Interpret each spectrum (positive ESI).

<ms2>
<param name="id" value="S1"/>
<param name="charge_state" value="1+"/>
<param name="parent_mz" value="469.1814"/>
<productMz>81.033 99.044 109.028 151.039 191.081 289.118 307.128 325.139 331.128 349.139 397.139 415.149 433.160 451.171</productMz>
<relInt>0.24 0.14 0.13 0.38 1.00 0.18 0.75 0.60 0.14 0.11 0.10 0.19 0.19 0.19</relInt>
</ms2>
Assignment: Tentative composition C21H29N2O10+. This scan alone may not settle the call. Estimated probability 0.83. RT 3.2 min.
Annotated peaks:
m/z 451.171 C21H27N2O9+ (H2O lost)
m/z 433.160 C21H25N2O8+ (2 H2O lost)
m/z 415.149 C21H23N2O7+ (3 H2O lost)
m/z 397.139 C21H21N2O6+ (H8O4 lost)
m/z 349.139 C17H21N2O6+
m/z 331.128 C17H19N2O5+
m/z 325.139 C15H21N2O6+
m/z 307.128 C15H19N2O5+
m/z 289.118 C15H17N2O4+
m/z 191.081 C10H11N2O2+
m/z 151.039 C8H7O3+
m/z 109.028 C6H5O2+
m/z 99.044 C5H7O2+
m/z 81.033 C5H5O+

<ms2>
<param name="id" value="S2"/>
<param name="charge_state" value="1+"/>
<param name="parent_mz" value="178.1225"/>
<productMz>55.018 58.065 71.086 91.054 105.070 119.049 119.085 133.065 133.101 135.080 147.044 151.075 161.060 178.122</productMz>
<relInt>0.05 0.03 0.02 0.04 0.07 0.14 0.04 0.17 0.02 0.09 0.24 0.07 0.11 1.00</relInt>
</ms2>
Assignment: The ion is C11H16NO+. Estimated probability 0.95. RT 4.5 min.
Annotated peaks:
m/z 178.122 C11H16NO+ (precursor)
m/z 135.080 C9H11O+ (C2H5N lost)
m/z 133.101 C10H13+ (CH3NO lost)
m/z 133.065 C9H9O+ (C2H7N lost)
m/z 119.085 C9H11+ (C2H5NO lost)
m/z 119.049 C8H7O+ (C3H9N lost)
m/z 105.070 C8H9+ (C3H7NO lost)
m/z 91.054 C7H7+ (C4H9NO lost)
m/z 71.086 C5H11+
m/z 58.065 C3H8N+
m/z 55.018 C3H3O+

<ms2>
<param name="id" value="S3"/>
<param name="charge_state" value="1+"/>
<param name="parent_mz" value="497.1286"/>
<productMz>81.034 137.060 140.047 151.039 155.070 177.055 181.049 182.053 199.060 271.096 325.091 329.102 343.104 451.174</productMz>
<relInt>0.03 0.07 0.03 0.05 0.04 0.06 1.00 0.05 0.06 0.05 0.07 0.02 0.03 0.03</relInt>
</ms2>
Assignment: Ion C22H25O13+, likely [M+H]+ of C22H24O13; structure open. Estimated probability 1.00. RT 3.3 min.
Annotated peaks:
m/z 325.091 C15H17O8+
m/z 271.096 C16H15O4+
m/z 199.060 C9H11O5+
m/z 181.049 C9H9O4+
m/z 177.055 C10H9O3+
m/z 151.039 C8H7O3+
m/z 137.060 C8H9O2+
Candidates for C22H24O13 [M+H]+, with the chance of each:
COc1cc(C(=O)OCC2OC(Oc3ccc(O)c(C(=O)O)c3)C(O)C(O)C2O)cc(OC)c1O, p=26%
not listed, p=74%

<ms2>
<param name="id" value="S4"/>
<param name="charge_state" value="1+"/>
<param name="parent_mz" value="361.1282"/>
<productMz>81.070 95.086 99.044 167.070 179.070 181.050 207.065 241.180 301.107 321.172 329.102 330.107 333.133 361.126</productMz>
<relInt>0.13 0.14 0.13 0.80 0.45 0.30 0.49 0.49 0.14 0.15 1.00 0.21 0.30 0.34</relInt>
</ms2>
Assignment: Ion C19H21O7+, likely [M+H]+ of C19H20O7; structure open. Estimated probability 0.75. RT 4.2 min.
Annotated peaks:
m/z 361.126 C19H21O7+ (precursor)
m/z 333.133 C18H21O6+ (CO lost)
m/z 329.102 C18H17O6+ (CH4O lost)
m/z 301.107 C17H17O5+ (C2H4O2 lost)
m/z 207.065 C11H11O4+
m/z 181.050 C9H9O4+
m/z 179.070 C10H11O3+
m/z 167.070 C9H11O3+
m/z 99.044 C5H7O2+
m/z 95.086 C7H11+
m/z 81.070 C6H9+

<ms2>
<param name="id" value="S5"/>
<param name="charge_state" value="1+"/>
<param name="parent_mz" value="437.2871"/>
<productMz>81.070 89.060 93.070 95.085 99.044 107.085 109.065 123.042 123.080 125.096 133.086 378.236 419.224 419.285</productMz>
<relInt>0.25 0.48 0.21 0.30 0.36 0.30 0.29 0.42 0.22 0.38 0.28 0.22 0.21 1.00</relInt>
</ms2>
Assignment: Small ions: 133.086 C6H13O3+, 125.096 C8H13O+, 123.080 C8H11O+, 109.065 C7H9O+, 107.085 C8H11+, 99.044 C5H7O2+, 95.085 C7H11+, 93.070 C7H9+, 89.060 C4H9O2+, 81.070 C6H9+. Often a marker: 133.086 (polyethylene glycol unit), 89.060 (polyethylene glycol unit); isomers are possible. Formula: undetermined. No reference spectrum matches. RT 4.3 min.

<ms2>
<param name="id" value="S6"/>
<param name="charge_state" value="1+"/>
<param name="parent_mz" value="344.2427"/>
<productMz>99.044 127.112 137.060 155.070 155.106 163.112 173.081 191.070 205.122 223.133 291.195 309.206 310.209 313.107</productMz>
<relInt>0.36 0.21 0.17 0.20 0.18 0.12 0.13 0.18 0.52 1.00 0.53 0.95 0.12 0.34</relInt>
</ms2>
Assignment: Ion C18H34NO5+, likely [M+NH4]+ of C18H30O5; structure open. Estimated probability 0.91. RT 4.5 min.
Annotated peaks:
m/z 309.206 C18H29O4+ (H2O + NH3 lost)
m/z 291.195 C18H27O3+ (2 H2O + NH3 lost)
m/z 173.081 C8H13O4+
m/z 163.112 C11H15O+
m/z 155.106 C9H15O2+
m/z 155.070 C8H11O3+
m/z 137.060 C8H9O2+
m/z 127.112 C8H15O+
m/z 99.044 C5H7O2+

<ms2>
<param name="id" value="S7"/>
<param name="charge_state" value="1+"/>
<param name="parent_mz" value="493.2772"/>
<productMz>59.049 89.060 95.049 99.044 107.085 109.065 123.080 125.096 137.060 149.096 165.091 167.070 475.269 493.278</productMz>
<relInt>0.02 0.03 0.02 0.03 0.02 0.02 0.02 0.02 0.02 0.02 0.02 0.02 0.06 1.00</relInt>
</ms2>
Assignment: Ion C25H42NaO8+, likely [M+Na]+ of C25H42O8; structure open. This scan alone may not settle the call. Estimated probability 0.75. RT 4.3 min.
Annotated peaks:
m/z 493.278 C25H42NaO8+ (precursor)
m/z 167.070 C9H11O3+
m/z 165.091 C10H13O2+
m/z 149.096 C10H13O+
m/z 137.060 C8H9O2+
m/z 125.096 C8H13O+
m/z 123.080 C8H11O+
m/z 109.065 C7H9O+
m/z 107.085 C8H11+
m/z 99.044 C5H7O2+
m/z 95.049 C6H7O+
m/z 89.060 C4H9O2+
m/z 59.049 C3H7O+
Candidates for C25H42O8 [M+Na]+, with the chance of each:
ciguatoxin IJKLM ring fragment, CC1CC(CO)C(O)OC2CC3OC4C(C)C(C)C5(CCCO5)OC4C(O)C(C)C3OC2C1, p=17%
COC1C(C)OC(C)(CC(C)C=CC=C(C)C2OC(CC(=O)O)CC(O)C2(C)O)C(O)C1C, p=4%
not listed, p=79%

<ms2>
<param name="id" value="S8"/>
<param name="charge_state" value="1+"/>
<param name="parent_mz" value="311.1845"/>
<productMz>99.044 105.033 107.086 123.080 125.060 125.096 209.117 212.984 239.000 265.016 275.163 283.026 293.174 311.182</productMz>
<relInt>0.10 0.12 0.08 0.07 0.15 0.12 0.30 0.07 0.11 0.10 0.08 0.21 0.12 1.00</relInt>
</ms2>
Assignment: Precursor loses H2O to 293.174, 2 H2O to 275.163. Small ions: 125.096 C8H13O+, 125.060 C7H9O2+, 123.080 C8H11O+, 107.086 C8H11+, 99.044 C5H7O2+. Formula: undetermined. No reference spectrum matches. RT 3.6 min.

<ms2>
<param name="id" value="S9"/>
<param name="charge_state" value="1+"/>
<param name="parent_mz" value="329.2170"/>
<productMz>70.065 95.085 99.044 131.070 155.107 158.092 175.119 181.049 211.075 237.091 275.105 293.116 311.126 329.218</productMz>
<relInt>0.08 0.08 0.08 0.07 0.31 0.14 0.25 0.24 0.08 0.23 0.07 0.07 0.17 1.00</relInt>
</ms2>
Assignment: Tentative composition C15H29N4O4+. This scan alone may not settle the call. Estimated probability 0.74. RT 3.2 min.
Annotated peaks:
m/z 329.218 C15H29N4O4+ (precursor)
m/z 181.049 C9H9O4+
m/z 175.119 C6H15N4O2+
m/z 158.092 C6H12N3O2+
m/z 155.107 C9H15O2+
m/z 131.070 C6H11O3+
m/z 99.044 C5H7O2+
m/z 95.085 C7H11+
m/z 70.065 C4H8N+

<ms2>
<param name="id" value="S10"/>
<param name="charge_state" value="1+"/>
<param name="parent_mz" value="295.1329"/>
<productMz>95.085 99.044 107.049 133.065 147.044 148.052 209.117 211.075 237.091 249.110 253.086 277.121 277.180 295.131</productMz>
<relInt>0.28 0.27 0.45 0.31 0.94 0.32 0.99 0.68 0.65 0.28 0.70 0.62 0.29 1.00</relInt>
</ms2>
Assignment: The ion is C19H19O3+. Estimated probability 0.99. RT 4.1 min.
Annotated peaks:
m/z 295.131 C19H19O3+ (precursor)
m/z 253.086 C16H13O3+ (C3H6 lost)
m/z 237.091 C16H13O2+ (C3H6O lost)
m/z 211.075 C14H11O2+ (C5H8O lost)
m/z 148.052 C9H8O2+•
m/z 147.044 C9H7O2+
m/z 133.065 C9H9O+
m/z 107.049 C7H7O+
m/z 99.044 C5H7O2+
m/z 95.085 C7H11+

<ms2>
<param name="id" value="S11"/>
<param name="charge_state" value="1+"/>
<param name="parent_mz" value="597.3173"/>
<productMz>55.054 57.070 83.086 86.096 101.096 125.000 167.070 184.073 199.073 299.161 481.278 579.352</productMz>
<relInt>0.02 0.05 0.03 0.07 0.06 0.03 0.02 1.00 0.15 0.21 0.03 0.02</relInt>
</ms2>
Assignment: Small ions: 101.096 C6H13O+, 86.096 C5H12N+, 57.070 C4H9+. Formula: undetermined. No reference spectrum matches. RT 4.1 min.

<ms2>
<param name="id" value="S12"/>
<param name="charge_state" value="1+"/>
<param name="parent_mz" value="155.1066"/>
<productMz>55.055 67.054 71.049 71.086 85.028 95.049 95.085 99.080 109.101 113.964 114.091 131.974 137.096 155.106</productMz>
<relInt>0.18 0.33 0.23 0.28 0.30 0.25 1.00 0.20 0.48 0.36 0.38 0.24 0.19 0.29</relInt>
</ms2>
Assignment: Ion C9H15O2+, likely [M+H]+ of C9H14O2; structure open. Estimated probability 0.85. RT 4.2 min.
Annotated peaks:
m/z 155.106 C9H15O2+ (precursor)
m/z 137.096 C9H13O+ (H2O lost)
m/z 109.101 C8H13+ (CH2O2 lost)
m/z 99.080 C6H11O+ (C3H4O lost)
m/z 95.085 C7H11+ (C2H4O2 lost)
m/z 95.049 C6H7O+ (C3H8O lost)
m/z 85.028 C4H5O2+ (C5H10 lost)
m/z 71.086 C5H11+ (C4H4O2 lost)
m/z 71.049 C4H7O+ (C5H8O lost)
m/z 67.054 C5H7+ (C4H8O2 lost)
m/z 55.055 C4H7+
Candidates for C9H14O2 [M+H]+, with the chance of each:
5-pent-1-enyloxolan-2-one, CCCC=CC1CCC(=O)O1, p=9%
not listed, p=91%

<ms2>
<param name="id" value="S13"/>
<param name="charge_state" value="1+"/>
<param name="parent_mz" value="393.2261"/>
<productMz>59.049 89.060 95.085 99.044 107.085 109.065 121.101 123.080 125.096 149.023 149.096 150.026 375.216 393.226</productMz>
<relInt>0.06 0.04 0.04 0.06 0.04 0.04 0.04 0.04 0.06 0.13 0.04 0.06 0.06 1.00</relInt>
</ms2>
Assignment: Tentative composition C22H33O6+. This scan alone may not settle the call. Estimated probability 0.66. RT 4.3 min.
Annotated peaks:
m/z 393.226 C22H33O6+ (precursor)
m/z 375.216 C22H31O5+ (H2O lost)
m/z 149.096 C10H13O+
m/z 149.023 C8H5O3+
m/z 125.096 C8H13O+
m/z 123.080 C8H11O+
m/z 121.101 C9H13+
m/z 109.065 C7H9O+
m/z 107.085 C8H11+
m/z 99.044 C5H7O2+
m/z 95.085 C7H11+
m/z 59.049 C3H7O+

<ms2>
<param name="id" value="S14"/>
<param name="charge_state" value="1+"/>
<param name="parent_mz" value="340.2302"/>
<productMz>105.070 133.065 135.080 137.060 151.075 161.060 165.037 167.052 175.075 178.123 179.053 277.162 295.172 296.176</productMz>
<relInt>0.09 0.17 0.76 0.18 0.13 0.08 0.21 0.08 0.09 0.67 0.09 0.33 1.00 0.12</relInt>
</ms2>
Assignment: Ion C19H34NO2S+, likely [M+H]+ of C19H33NO2S; structure open. Estimated probability 0.79. RT 4.5 min.
Annotated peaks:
m/z 295.172 C17H27O2S+ (C2H7N lost)
m/z 277.162 C17H25OS+ (C2H9NO lost)
m/z 179.053 C10H11OS+
m/z 178.123 C11H16NO+
m/z 175.075 C11H11O2+
m/z 167.052 C9H11OS+
m/z 165.037 C9H9OS+
m/z 161.060 C10H9O2+
m/z 151.075 C9H11O2+
m/z 137.060 C8H9O2+
m/z 135.080 C9H11O+
m/z 133.065 C9H9O+
m/z 105.070 C8H9+

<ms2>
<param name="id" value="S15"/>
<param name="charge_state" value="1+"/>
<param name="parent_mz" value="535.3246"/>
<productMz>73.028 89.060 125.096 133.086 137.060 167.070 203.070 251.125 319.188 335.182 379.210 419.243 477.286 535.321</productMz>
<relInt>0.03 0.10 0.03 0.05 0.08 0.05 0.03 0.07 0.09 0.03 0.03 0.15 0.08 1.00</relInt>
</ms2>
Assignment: Small ions: 133.086 C6H13O3+, 125.096 C8H13O+, 89.060 C4H9O2+, 73.028 C3H5O2+. Often a marker: 133.086 (polyethylene glycol unit), 89.060 (polyethylene glycol unit); isomers are possible. Formula: undetermined. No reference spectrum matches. RT 4.5 min.

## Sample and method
Source given for the study: built environment
Instrument: Q Exactive
Preparation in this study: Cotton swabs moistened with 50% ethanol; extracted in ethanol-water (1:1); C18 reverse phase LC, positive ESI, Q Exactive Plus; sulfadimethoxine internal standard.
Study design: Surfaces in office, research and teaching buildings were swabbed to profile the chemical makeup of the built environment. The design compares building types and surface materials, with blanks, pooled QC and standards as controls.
Material: metal surface swab
Method: C18 positive ESI Q Exactive Plus
Surface location: floor_addIfOfficeOrLab
Extract: 50% ethanol
Setting: teaching building
Study: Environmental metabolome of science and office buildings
Keywords: built environment
